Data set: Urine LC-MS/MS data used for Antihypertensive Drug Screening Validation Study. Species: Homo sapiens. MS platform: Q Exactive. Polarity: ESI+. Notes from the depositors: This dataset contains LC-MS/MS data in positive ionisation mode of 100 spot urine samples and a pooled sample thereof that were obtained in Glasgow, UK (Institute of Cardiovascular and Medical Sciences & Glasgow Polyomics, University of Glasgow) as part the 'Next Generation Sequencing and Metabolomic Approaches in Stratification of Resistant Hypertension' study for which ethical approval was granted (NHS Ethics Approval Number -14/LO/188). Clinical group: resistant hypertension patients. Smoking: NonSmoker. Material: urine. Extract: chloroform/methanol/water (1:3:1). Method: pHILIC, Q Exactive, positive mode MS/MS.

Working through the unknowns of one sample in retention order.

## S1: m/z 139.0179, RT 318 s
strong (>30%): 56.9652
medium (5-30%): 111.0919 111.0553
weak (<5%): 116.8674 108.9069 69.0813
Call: Reads as inorganic or metal-containing ion. (p = 0.80)

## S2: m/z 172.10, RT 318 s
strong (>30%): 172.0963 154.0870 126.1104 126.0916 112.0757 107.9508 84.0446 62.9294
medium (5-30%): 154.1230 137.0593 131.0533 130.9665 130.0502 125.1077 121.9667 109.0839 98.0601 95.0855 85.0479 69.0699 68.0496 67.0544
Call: By mass alone: 95.0855 C7H11+. No confident formula. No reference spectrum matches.

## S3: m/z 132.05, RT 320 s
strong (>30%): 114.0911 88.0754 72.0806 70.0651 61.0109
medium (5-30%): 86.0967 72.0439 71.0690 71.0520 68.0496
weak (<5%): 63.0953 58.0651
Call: No confident formula. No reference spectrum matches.

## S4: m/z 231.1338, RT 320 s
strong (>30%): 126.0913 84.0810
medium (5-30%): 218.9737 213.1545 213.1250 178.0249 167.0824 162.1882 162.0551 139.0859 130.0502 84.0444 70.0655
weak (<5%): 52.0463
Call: By mass alone: 130.0502 C5H8NO3+, 126.0913 C7H12NO+, 84.0810 C5H10N+, 84.0444 C4H6NO+, 70.0655 C4H8N+. Commonly read as 84.0810 (lysine or pipecolate immonium), though other structures fit. No confident formula. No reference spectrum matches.

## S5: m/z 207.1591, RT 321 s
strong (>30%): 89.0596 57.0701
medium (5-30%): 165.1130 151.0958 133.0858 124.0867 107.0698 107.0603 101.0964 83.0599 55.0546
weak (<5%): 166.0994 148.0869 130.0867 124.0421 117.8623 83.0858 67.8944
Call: By mass alone: 133.0858 C6H13O3+, 124.0867 C6H10N3+, 107.0698 C4H11O3+, 107.0603 C6H7N2+, 101.0964 C6H13O+, 89.0596 C4H9O2+, 83.0599 C4H7N2+, 57.0701 C4H9+. Commonly read as 133.0858 (polyethylene glycol unit), 89.0596 (polyethylene glycol unit), though other structures fit. No confident formula. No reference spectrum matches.

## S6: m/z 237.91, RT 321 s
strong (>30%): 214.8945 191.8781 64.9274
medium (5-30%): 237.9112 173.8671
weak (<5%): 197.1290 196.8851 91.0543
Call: Reads as inorganic or metal-containing ion. (p = 0.80)

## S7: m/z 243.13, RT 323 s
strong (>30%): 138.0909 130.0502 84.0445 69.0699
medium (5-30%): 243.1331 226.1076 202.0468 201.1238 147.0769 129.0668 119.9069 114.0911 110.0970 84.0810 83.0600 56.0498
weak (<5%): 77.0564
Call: By mass alone: 147.0769 C5H11N2O3+, 114.0911 C6H12NO+, 84.0810 C5H10N+, 69.0699 C5H9+, 56.0498 C3H6N+. Commonly read as 84.0810 (lysine or pipecolate immonium), though other structures fit. No confident formula. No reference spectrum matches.

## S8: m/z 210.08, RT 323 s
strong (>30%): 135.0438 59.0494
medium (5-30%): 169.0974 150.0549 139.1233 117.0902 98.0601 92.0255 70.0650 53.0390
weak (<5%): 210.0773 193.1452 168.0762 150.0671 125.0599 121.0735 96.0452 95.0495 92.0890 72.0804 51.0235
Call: By mass alone: 70.0650 C4H8N+, 59.0494 C3H7O+, 53.0390 C4H5+. No confident formula. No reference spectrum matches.
